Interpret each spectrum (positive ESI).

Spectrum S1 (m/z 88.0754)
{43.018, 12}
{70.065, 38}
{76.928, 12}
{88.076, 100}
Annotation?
Likely formula C4H9NO ([M+H]+, ion C4H10NO+). Estimated probability 0.75. Elutes at 0.6 min. Collision energy 50.
Ranked candidates for C4H9NO [M+H]+: 3-aminobut-3-en-2-ol, C=C(N)C(C)O, p=5% | 2-(1-Aziridinyl)ethanol, OCCN1CC1, p=5% | (1-methylaziridin-2-yl)methanol, CN1CC1CO, p=3% | not listed, p=87%
Peak assignments: 43.018 C2H3O+ | 70.065 C4H8N+ | 88.076 precursor

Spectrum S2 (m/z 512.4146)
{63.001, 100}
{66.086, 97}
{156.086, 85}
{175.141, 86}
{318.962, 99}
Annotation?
Tentative composition C26H58NO8+. This scan alone may not settle the call. Some main peaks are unassigned, so the spectrum may be mixed. Elutes at 0.6 min. Collision energy 50.

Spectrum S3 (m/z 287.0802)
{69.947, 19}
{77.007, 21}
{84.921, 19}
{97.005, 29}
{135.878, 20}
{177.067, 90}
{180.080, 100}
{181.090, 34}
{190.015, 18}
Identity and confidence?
Tentative composition C9H21O6P2+. This scan alone may not settle the call. Some main peaks are unassigned, so the spectrum may be mixed. Elutes at 0.6 min. Collision energy 50.

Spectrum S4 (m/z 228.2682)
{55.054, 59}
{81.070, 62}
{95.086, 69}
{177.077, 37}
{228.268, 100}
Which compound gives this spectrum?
Composition C15H34N+; not identified further. The spectrum may be mixed. Elutes at 0.6 min. Collision energy 50.

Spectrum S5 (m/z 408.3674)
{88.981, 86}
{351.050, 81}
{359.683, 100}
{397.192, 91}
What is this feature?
Tentative composition C22H50NO5+. This scan alone may not settle the call. Some main peaks are unassigned, so the spectrum may be mixed. Elutes at 0.6 min. Collision energy 50.

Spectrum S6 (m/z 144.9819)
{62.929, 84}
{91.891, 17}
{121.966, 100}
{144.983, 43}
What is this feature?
Likely inorganic or metal-containing ion. This scan alone may not settle the call. Estimated probability 0.78. Elutes at 0.6 min. Collision energy 50.

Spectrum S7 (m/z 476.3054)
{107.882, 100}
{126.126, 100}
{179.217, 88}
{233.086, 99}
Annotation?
Tentative composition C20H46NO11+. This scan alone may not settle the call. Elutes at 0.6 min. Collision energy 50.

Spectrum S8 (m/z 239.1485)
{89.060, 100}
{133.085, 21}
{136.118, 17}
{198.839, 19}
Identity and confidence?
Likely formula C10H22O6 ([M+H]+, ion C10H23O6+). Estimated probability 0.88. Elutes at 0.7 min. Collision energy 50.
Ranked candidates for C10H22O6 [M+H]+: pentaethylene glycol, OCCOCCOCCOCCOCCO, p=37% | not listed, p=63%
Peak assignments: 89.060 C4H9O2+ | 133.085 C6H13O3+

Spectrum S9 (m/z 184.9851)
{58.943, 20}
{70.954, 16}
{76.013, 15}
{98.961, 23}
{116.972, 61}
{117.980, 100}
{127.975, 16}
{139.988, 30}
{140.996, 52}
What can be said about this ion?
Likely inorganic or metal-containing ion. Estimated probability 0.80. Elutes at 0.7 min. Collision energy 50.

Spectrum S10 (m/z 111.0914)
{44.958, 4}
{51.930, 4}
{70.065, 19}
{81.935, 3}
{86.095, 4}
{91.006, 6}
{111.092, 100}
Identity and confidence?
Tentative composition C6H11N2+. Elutes at 0.7 min. Collision energy 50.

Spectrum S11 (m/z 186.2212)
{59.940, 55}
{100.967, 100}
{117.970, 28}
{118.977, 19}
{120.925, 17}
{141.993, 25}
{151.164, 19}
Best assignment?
Tentative composition C12H28N+. This scan alone may not settle the call. Some main peaks are unassigned, so the spectrum may be mixed. The spectrum may be mixed. Elutes at 0.7 min. Collision energy 50.

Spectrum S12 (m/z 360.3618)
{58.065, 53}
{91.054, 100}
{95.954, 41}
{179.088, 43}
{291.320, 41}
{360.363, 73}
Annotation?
Tentatively Cetalkonium, CCCCCCCCCCCCCCCC[N+](C)(C)Cc1ccccc1 or a related isomer (C25H46N, [M]+). Class: Benzene and substituted derivatives. Estimated probability 0.67. Elutes at 0.7 min. Collision energy 50.
Ranked candidates for C25H46N [M]+: Cetalkonium, CCCCCCCCCCCCCCCC[N+](C)(C)Cc1ccccc1, p=32% | not listed, p=68%
Peak assignments: 58.065 C3H8N+ | 91.054 C7H7+ | 360.363 precursor

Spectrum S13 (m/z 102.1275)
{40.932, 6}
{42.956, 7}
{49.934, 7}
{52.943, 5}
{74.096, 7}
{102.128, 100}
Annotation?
Composition C6H16N+; not identified further. This scan alone may not settle the call. Elutes at 0.7 min. Collision energy 50.

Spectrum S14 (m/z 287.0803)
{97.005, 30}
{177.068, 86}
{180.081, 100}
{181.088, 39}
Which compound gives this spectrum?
Tentative composition C9H21O6P2+. This scan alone may not settle the call. Elutes at 0.7 min. Collision energy 50.

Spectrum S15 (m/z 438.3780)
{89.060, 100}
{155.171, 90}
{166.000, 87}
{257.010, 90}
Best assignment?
Composition C23H52NO6+; not identified further. This scan alone may not settle the call. Some main peaks are unassigned, so the spectrum may be mixed. Elutes at 0.7 min. Collision energy 50.

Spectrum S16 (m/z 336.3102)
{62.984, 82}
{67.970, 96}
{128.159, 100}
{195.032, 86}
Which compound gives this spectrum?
Composition C18H42NO4+; not identified further. This ion alone may not settle the call. Some main peaks are unassigned, so the spectrum may be mixed. Elutes at 0.7 min. Collision energy 50.

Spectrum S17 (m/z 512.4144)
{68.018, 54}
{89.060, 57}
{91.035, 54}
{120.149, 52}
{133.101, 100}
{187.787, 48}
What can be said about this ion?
Composition C26H58NO8+; not identified further. This scan alone may not settle the call. Some main peaks are unassigned, so the spectrum may be mixed. Elutes at 0.7 min. Collision energy 50.

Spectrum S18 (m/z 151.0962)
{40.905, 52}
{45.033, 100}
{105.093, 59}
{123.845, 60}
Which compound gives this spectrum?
Likely formula C6H14O4 ([M+H]+, ion C6H15O4+). Elutes at 0.7 min. Collision energy 50.

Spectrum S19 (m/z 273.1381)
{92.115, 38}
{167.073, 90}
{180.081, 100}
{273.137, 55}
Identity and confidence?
Composition C19H17N2+; not identified further. This scan alone may not settle the call. Estimated probability 0.97. Elutes at 0.7 min. Collision energy 50.
Ranked candidates for C19H16N2 [M+H]+: 9-(2-pyridin-2-ylethyl)carbazole, c1ccc(CCn2c3ccccc3c3ccccc32)nc1, p=7% | 9-(2-pyridin-4-ylethyl)carbazole, c1ccc2c(c1)c1ccccc1n2CCc1ccncc1, p=5% | not listed, p=88%
Peak assignments: 167.073 C12H9N+• | 180.081 C13H10N+ | 273.137 precursor

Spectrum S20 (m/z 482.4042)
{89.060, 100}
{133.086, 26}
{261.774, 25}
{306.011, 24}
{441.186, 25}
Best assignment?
Likely formula C25H52O7 ([M+NH4]+, ion C25H56NO7+). This scan alone may not settle the call. Estimated probability 0.90. Elutes at 0.7 min. Collision energy 50.
Ranked candidates for C25H52O7 [M+NH4]+: CCCCCCCCCCCCCOCCOCCOCCOCCOCCOCCO, p=44% | CC(C)CCCCCCCCCCOCCOCCOCCOCCOCCOCCO, p=5% | not listed, p=51%

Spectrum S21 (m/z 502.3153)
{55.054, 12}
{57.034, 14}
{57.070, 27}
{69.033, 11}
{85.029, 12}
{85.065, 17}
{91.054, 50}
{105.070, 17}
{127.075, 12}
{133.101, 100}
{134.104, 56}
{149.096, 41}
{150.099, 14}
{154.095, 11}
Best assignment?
[M+NH4]+ of C29H40O6, probably CCCc1ccc(C2OC(C(O)CO)C3OC(c4ccc(CCC)cc4)OC(CCC)C3O2)cc1. Class: Benzene and substituted derivatives. Estimated probability 0.76. Elutes at 0.7 min. Collision energy 50.
Ranked candidates for C29H40O6 [M+NH4]+: CCCc1ccc(C2OC(C(O)CO)C3OC(c4ccc(CCC)cc4)OC(CCC)C3O2)cc1, p=76% | not listed, p=24%
Peak assignments: 55.054 C4H7+ | 57.034 C3H5O+ | 57.070 C4H9+ | 69.033 C4H5O+ | 85.029 C4H5O2+ | 85.065 C5H9O+ | 91.054 C7H7+ benzyl/tropylium | 105.070 C8H9+ | 127.075 C7H11O2+ | 133.101 C10H13+ | 149.096 C10H13O+

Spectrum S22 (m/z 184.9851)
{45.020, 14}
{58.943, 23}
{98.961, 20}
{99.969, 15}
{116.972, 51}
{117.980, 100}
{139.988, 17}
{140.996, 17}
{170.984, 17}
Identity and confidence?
Likely inorganic or metal-containing ion. Estimated probability 0.80. Elutes at 0.7 min. Collision energy 50.

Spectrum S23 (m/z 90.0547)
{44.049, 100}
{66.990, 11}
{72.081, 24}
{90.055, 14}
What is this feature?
Likely formula C3H7NO2 ([M+H]+, ion C3H8NO2+). Estimated probability 0.73. Elutes at 0.7 min. Collision energy 50.
Ranked candidates for C3H7NO2 [M+H]+: Alanine, CC(N)C(=O)O, p=9% | Sarcosine, CNCC(=O)O, p=3% | not listed, p=88%
Peak assignments: 44.049 C2H6N+ | 90.055 precursor

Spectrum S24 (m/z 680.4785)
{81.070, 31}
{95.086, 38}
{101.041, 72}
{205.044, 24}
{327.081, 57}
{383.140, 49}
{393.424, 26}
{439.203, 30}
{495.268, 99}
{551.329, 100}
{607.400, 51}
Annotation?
Composition C42H67NO4P+; not identified further. This ion alone may not settle the call. Elutes at 0.7 min. Collision energy 50.

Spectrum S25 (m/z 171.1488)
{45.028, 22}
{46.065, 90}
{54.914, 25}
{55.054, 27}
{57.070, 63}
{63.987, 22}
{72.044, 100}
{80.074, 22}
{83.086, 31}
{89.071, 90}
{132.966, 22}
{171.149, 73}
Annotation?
[M+H]+ of C9H18N2O, probably 3-Cyclohexyl-1,1-dimethylurea, CN(C)C(=O)NC1CCCCC1. Class: Organic carbonic acids and derivatives. Estimated probability 0.88. Elutes at 0.8 min. Collision energy 50.
Ranked candidates for C9H18N2O [M+H]+: 3-Cyclohexyl-1,1-dimethylurea, CN(C)C(=O)NC1CCCCC1, p=88% | not listed, p=12%
Peak assignments: 46.065 C2H8N+ | 55.054 C4H7+ | 57.070 C4H9+ | 72.044 C3H6NO+ | 83.086 C6H11+ (*C1CCCCC1) | 89.071 C3H9N2O+ | 171.149 precursor

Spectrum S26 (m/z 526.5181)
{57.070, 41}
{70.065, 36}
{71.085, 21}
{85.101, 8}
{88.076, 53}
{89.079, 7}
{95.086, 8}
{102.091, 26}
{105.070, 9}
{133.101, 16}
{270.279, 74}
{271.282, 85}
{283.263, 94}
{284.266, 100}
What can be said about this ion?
Composition C33H68NO3+; not identified further. This scan alone may not settle the call. Estimated probability 0.96. Elutes at 0.8 min. Collision energy 50.
Peak assignments: 57.070 C4H9+ | 71.085 C5H11+ | 85.101 C6H13+ | 95.086 C7H11+ | 105.070 C8H9+ | 133.101 C10H13+ | 270.279 C17H36NO+ | 283.263 C18H35O2+

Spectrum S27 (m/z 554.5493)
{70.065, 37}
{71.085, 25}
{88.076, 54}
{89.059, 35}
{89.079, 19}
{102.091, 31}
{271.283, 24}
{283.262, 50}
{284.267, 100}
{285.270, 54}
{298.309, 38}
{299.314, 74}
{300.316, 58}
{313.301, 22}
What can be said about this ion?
Composition C35H72NO3+; not identified further. This scan alone may not settle the call. Some main peaks are unassigned, so the spectrum may be mixed. Elutes at 0.8 min. Collision energy 50.

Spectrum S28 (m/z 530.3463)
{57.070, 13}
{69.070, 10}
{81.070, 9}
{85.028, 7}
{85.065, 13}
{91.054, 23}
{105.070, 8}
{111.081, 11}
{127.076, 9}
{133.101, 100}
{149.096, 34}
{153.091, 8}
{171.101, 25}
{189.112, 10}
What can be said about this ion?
Likely formula C31H44O6 ([M+NH4]+, ion C31H48NO6+). Class: Benzene and substituted derivatives. Estimated probability 0.89. Elutes at 0.8 min. Collision energy 50.
Peak assignments: 57.070 C4H9+ | 69.070 C5H9+ | 81.070 C6H9+ | 85.028 C4H5O2+ | 85.065 C5H9O+ | 91.054 C7H7+ | 105.070 C8H9+ | 111.081 C7H11O+ | 127.076 C7H11O2+ | 133.101 C10H13+ | 149.096 C10H13O+ | 153.091 C9H13O2+ | 171.101 C9H15O3+ | 189.112 C9H17O4+

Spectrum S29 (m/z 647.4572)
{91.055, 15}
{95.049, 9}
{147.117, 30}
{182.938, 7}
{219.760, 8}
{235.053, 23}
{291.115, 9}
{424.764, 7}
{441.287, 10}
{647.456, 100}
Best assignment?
Composition C42H64O3P+; not identified further. This scan alone may not settle the call. Elutes at 0.8 min. Collision energy 50.

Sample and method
Mass spectrometer: Thermo Orbitrap Exploris 240
Run type: blank
Dataset: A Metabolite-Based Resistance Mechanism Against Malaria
